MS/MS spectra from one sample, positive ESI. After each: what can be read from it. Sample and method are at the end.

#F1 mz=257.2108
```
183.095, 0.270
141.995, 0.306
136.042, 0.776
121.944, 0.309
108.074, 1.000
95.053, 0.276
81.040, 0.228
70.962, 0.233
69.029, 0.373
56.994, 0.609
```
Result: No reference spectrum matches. Formula: undetermined. RT 0.9 min.

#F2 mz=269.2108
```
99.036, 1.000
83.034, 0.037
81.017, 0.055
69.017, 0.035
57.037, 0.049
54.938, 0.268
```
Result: Best ion formula, uncertain: C16H29O3+. This scan alone may not settle the call. Some main peaks are unassigned, so the spectrum may be mixed. RT 0.8 min.

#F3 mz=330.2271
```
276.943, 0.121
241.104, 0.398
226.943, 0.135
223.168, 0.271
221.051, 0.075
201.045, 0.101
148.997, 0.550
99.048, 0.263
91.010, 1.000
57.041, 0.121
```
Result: Best ion formula, uncertain: C17H32NO5+. Some main peaks are unassigned, so the spectrum may be mixed. RT 0.9 min.

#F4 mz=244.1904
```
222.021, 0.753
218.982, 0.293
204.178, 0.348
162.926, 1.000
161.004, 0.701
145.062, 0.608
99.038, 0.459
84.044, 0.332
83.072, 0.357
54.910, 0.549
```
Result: Best ion formula, uncertain: C13H26NO3+. Some main peaks are unassigned, so the spectrum may be mixed. RT 0.9 min.

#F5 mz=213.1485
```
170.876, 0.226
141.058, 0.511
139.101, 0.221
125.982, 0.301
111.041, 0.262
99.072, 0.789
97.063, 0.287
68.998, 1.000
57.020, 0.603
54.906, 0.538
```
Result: Best ion formula, uncertain: C12H21O3+. This spectrum alone may not be enough to confirm it. Some main peaks are unassigned, so the spectrum may be mixed. RT 0.9 min.

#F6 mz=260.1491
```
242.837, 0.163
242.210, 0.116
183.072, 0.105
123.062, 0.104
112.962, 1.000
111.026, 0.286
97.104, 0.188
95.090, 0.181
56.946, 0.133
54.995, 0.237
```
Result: Best ion formula, uncertain: C12H22NO5+. This scan alone may not settle the call. Some main peaks are unassigned, so the spectrum may be mixed. RT 1.0 min.

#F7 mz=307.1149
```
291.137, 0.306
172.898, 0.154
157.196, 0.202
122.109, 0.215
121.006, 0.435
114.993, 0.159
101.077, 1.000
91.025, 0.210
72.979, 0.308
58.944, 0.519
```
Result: Best ion formula, uncertain: C14H20NaO6+. This ion alone may not settle the call. Some main peaks are unassigned, so the spectrum may be mixed. RT 0.8 min.

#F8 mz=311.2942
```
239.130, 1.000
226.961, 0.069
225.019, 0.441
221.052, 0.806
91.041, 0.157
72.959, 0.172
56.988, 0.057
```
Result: Best ion formula, uncertain: C20H39O2+. Some main peaks are unassigned, so the spectrum may be mixed. RT 0.8 min.

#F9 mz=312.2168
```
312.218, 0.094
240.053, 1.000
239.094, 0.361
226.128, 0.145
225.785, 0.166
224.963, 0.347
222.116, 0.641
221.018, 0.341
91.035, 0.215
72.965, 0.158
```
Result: Best ion formula, uncertain: C17H30NO4+. This ion alone may not settle the call. Some main peaks are unassigned, so the spectrum may be mixed. RT 0.8 min.

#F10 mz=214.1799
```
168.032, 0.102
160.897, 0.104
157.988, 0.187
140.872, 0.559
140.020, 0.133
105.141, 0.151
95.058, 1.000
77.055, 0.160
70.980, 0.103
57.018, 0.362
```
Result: Best ion formula, uncertain: C12H24NO2+. Some main peaks are unassigned, so the spectrum may be mixed. RT 0.9 min.

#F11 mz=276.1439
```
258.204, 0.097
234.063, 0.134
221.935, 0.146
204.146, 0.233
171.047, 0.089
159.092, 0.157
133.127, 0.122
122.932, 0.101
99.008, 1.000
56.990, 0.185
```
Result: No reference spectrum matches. Formula: undetermined. RT 0.9 min.

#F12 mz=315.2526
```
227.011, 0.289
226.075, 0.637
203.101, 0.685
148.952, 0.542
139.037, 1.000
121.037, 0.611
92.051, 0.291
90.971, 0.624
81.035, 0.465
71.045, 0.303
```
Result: Best ion formula, uncertain: C18H35O4+. This scan alone may not settle the call. Some main peaks are unassigned, so the spectrum may be mixed. RT 0.9 min.

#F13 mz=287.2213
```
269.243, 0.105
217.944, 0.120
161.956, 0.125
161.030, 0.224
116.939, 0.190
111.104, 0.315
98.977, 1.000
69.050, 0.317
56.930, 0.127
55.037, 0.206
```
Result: Best ion formula, uncertain: C16H31O4+. This scan alone may not settle the call. Some main peaks are unassigned, so the spectrum may be mixed. RT 0.9 min.

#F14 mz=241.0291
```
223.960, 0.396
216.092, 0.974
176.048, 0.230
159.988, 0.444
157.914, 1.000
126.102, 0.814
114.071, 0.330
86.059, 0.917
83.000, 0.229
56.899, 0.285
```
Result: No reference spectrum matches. Formula: undetermined. RT 0.8 min.

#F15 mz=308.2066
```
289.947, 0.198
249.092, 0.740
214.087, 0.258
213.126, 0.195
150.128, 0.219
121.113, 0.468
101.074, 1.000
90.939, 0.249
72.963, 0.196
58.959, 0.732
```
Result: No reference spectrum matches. Formula: undetermined. RT 1.0 min.

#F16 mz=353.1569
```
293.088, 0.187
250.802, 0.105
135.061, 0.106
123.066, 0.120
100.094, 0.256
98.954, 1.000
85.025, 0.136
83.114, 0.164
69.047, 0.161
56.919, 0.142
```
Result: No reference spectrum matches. Formula: undetermined. RT 0.8 min.

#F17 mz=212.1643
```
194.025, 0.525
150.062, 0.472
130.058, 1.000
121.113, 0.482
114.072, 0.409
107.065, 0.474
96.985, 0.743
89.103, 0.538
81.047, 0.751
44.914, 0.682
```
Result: Best ion formula, uncertain: C12H22NO2+. RT 0.9 min.

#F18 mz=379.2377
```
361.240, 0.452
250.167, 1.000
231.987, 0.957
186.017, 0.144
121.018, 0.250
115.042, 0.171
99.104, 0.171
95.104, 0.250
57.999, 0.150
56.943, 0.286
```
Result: Best ion formula, uncertain: C24H31N2O2+. RT 0.9 min.

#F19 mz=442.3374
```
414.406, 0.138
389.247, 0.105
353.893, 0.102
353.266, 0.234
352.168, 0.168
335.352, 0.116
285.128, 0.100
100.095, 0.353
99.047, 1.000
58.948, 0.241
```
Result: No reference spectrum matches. Formula: undetermined. RT 0.9 min.

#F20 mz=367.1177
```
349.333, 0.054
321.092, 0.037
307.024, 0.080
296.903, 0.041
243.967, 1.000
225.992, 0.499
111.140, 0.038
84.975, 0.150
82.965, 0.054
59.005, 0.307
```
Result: Best ion formula, uncertain: C21H19O6+. Some main peaks are unassigned, so the spectrum may be mixed. RT 1.0 min.

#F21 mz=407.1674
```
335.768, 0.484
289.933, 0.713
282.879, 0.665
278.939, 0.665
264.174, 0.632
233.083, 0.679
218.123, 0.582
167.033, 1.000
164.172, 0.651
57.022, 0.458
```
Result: Best ion formula, uncertain: C19H28NaO8+. Some main peaks are unassigned, so the spectrum may be mixed. RT 0.8 min.

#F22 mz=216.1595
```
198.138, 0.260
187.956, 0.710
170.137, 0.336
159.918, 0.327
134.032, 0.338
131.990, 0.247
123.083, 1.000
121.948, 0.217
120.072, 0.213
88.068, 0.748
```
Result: Best ion formula, uncertain: C11H22NO3+. Some main peaks are unassigned, so the spectrum may be mixed. RT 0.9 min.

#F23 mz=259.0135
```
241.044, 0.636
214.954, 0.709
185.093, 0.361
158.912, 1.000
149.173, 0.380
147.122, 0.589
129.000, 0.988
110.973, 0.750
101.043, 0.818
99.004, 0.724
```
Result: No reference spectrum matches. Formula: undetermined. RT 0.8 min.

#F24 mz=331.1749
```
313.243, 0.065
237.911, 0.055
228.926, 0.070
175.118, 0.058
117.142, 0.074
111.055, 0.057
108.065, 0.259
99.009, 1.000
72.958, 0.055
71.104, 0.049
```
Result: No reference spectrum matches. Formula: undetermined. RT 0.8 min.

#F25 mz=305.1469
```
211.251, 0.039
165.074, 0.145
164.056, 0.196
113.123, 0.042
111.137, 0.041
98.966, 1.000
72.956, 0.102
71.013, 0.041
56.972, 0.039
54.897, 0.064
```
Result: Best ion formula, uncertain: C14H22N2NaO4+. This ion alone may not settle the call. Some main peaks are unassigned, so the spectrum may be mixed. RT 0.8 min.

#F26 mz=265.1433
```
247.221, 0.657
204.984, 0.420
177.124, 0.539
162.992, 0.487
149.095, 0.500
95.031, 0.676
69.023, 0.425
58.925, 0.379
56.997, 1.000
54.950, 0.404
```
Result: The ion is C15H21O4+. RT 0.9 min.

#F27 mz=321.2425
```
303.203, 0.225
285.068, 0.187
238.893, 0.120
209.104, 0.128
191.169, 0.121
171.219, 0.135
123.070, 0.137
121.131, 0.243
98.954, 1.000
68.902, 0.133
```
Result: Best ion formula, uncertain: C20H33O3+. Some main peaks are unassigned, so the spectrum may be mixed. RT 1.0 min.

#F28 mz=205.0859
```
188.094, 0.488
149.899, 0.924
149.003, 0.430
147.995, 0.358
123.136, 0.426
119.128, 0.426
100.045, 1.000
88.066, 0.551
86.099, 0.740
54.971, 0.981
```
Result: Best ion formula, uncertain: C12H13O3+. Some main peaks are unassigned, so the spectrum may be mixed. RT 0.8 min.

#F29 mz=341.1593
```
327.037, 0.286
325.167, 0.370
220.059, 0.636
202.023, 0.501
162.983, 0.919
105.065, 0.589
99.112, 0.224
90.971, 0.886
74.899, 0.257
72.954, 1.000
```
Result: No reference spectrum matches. Formula: undetermined. RT 1.0 min.

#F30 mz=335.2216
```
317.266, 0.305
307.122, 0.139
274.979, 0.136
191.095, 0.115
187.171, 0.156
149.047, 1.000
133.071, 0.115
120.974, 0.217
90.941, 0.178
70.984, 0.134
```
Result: Best ion formula, uncertain: C20H31O4+. RT 1.0 min.

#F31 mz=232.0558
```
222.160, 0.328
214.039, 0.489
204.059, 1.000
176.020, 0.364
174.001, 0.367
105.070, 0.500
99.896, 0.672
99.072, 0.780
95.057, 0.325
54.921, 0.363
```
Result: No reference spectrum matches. Formula: undetermined. Precursor loses CO to 204.059. RT 0.8 min.

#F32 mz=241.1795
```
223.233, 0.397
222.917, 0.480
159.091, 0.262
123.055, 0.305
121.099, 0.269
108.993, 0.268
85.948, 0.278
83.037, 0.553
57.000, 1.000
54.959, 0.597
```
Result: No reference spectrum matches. Formula: undetermined. RT 0.9 min.

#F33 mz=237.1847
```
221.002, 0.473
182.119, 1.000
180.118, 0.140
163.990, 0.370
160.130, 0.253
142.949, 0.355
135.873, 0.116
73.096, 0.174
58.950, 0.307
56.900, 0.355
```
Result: Best ion formula, uncertain: C15H25O2+. Some main peaks are unassigned, so the spectrum may be mixed. RT 0.9 min.

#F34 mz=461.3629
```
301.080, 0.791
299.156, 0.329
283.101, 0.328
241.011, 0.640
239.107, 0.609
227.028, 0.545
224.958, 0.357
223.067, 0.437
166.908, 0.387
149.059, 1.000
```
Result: Best ion formula, uncertain: C29H49O4+. Some main peaks are unassigned, so the spectrum may be mixed. RT 0.9 min.

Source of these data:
Organism: Homo sapiens
Mass spectrometer: Orbitrap Eclipse
Study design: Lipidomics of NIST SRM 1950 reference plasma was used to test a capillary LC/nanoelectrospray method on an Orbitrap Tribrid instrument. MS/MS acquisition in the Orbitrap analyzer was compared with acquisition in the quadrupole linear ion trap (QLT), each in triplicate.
Run details: material: plasma (NIST SRM 1950 reference material); method: MS/MS in quadrupole linear ion trap
Data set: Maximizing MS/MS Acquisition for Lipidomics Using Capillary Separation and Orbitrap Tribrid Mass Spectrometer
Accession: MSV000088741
